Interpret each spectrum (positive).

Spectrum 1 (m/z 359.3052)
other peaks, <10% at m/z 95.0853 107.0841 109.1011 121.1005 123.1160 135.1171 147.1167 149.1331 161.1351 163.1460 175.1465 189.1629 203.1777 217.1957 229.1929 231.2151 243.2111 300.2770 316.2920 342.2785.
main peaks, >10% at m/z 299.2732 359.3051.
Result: Likely formula C23H38N2O ([M+H]+, ion C23H39N2O+). Estimated probability 0.82. Retention 409 s.
Peak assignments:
- 95.0853: C7H11+
- 107.0841: C8H11+
- 109.1011: C8H13+
- 121.1005: C9H13+
- 123.1160: C9H15+
- 135.1171: C10H15+
- 147.1167: C11H15+
- 149.1331: C11H17+
- 175.1465: C13H19+
- 189.1629: C14H21+
- 203.1777: C15H23+
- 217.1957: C16H25+
- 229.1929: C17H25+
- 243.2111: C18H27+
- 299.2732: C22H35+ loss of CH4N2O
- 342.2785: C23H36NO+ loss of NH3
- 359.3051: precursor

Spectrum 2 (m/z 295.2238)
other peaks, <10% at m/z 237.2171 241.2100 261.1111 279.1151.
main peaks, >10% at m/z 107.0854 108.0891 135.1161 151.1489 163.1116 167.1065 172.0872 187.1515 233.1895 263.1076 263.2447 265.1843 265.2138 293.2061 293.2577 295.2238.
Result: Tentative composition C18H31O3+. A better scan would help confirm this. Retention 415 s.

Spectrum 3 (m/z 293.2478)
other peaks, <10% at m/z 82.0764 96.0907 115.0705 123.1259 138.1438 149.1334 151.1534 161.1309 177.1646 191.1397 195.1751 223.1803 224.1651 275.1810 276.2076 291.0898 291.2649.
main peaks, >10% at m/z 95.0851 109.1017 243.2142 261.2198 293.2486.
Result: Ion formula C19H33O2+; adduct and structure open. Retention 410 s.

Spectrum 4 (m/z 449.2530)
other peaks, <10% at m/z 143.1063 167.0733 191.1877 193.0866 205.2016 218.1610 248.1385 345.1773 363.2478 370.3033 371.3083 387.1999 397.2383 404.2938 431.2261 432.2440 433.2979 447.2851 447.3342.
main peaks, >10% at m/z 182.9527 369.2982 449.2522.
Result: [M+Na]+ of C20H42O7S; probably 2-[2-(2-tetradecoxyethoxy)ethoxy]ethyl hydrogen sulfate, CCCCCCCCCCCCCCOCCOCCOCCOS(=O)(=O)O or a near isomer. Estimated probability 0.75. Retention 413 s.
Ranked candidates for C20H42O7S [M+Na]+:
- 2-[2-(2-tetradecoxyethoxy)ethoxy]ethyl hydrogen sulfate, CCCCCCCCCCCCCCOCCOCCOCCOS(=O)(=O)O 75%
- not listed 25%
Peak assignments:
- 167.0733: C6H15O3S+
- 369.2982: C20H42NaO4+ loss of SO3
- 449.2522: precursor

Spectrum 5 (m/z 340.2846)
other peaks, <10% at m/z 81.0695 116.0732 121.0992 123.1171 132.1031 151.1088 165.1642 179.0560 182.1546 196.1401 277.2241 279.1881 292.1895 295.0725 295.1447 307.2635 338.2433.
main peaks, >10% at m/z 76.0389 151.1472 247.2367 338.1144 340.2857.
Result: A weak lead: FA 18:1 amide of glycine, C20H37NO3, [M+H]+. Retention 420 s.

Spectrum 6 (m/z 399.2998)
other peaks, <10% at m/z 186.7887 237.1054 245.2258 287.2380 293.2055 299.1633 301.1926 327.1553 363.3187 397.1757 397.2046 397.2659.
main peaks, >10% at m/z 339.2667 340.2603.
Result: Formula candidates: C25H39N2O2+ (45% of fragment height). Retention 411 s.

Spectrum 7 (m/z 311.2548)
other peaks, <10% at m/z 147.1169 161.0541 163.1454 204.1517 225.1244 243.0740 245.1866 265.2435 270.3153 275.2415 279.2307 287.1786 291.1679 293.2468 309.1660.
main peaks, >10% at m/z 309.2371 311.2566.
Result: Tentative composition C19H35O3+. A better scan would help confirm this. Retention 415 s.

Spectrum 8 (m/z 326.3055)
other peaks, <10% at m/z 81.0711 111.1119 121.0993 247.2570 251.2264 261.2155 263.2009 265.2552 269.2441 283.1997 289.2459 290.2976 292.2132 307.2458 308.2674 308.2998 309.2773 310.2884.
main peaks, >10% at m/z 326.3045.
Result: Ion formula C20H40NO2+; adduct and structure open. Retention 418 s.

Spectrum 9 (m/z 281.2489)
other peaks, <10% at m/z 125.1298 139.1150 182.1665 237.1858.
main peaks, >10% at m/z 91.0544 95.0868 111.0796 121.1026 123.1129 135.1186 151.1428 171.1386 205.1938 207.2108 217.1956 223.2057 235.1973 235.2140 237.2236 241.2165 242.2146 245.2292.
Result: Tentative composition C18H33O2+. Estimated probability 0.69. Retention 414 s.
Peak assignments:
- 91.0544: C7H7+
- 111.0796: C7H11O+
- 171.1386: C10H19O2+
- 205.1938: C15H25+ loss of C3H8O2
- 207.2108: C15H27+ loss of C3H6O2
- 217.1956: C16H25+ loss of C2H8O2
- 223.2057: C15H27O+ loss of C3H6O
- 237.1858: C15H25O2+ loss of C3H8
- 241.2165: C15H29O2+ loss of C3H4

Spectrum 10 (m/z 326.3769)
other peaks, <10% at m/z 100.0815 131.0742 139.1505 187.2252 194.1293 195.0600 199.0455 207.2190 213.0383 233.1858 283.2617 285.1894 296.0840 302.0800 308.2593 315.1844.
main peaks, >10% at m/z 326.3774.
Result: Tentative composition C22H48N+. A better scan would help confirm this. Retention 412 s.

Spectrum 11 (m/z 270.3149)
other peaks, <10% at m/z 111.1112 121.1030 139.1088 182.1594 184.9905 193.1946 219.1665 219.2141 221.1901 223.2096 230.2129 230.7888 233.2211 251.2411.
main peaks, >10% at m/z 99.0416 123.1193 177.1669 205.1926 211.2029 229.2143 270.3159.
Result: Tentative composition C18H40N+. Retention 411 s.

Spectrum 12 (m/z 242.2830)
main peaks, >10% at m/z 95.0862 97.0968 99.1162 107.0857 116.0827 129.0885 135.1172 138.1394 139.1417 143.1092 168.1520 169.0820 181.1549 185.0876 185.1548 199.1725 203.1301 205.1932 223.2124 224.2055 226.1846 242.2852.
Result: Tentative composition C16H36N+. Some main peaks are unassigned, so the spectrum may be mixed. Retention 409 s.

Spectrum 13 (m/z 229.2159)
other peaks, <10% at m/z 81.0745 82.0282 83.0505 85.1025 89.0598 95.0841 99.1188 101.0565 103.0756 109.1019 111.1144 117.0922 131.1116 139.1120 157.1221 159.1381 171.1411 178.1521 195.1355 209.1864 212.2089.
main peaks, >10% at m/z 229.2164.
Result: Likely formula C14H28O2 ([M+H]+, ion C14H29O2+). A better scan would help confirm this. Estimated probability 0.93. Retention 419 s.
Peak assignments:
- 95.0841: C7H11+
- 103.0756: C5H11O2+
- 109.1019: C8H13+
- 157.1221: C9H17O2+ loss of C5H12
- 159.1381: C9H19O2+ loss of C5H10
- 229.2164: precursor

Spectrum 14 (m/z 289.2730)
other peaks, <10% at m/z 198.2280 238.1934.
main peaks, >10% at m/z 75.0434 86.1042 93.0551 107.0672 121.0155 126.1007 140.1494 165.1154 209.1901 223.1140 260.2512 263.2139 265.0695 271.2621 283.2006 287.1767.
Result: Tentative composition C17H37O3+. Retention 414 s.

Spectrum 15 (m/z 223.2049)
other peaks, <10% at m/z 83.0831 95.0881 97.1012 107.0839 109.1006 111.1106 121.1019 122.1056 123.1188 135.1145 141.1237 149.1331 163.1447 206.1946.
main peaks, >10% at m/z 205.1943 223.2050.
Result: Ion formula C15H27O+; adduct and structure open. A better scan would help confirm this. Estimated probability 0.98. Retention 415 s.
Ranked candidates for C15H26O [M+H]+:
- Bisabolol, CC(C)=CCCC(C)(O)C1CC=C(C)CC1 31%
- Carotol, CC1=CCC2(C)CCC(C(C)C)C2(O)CC1 7%
- not listed 62%
Peak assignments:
- 97.1012: C7H13+
- 109.1006: C8H13+
- 121.1019: C9H13+
- 149.1331: C11H17+ loss of C4H10O
- 205.1943: C15H25+ loss of H2O
- 223.2050: precursor

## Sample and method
Species: Homo sapiens
MS platform: maXis
Preparation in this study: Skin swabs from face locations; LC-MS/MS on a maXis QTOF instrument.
Material: facial skin swab
Time: day 14, 88 hours after use
Treatment: Colgate facial cleanser
Data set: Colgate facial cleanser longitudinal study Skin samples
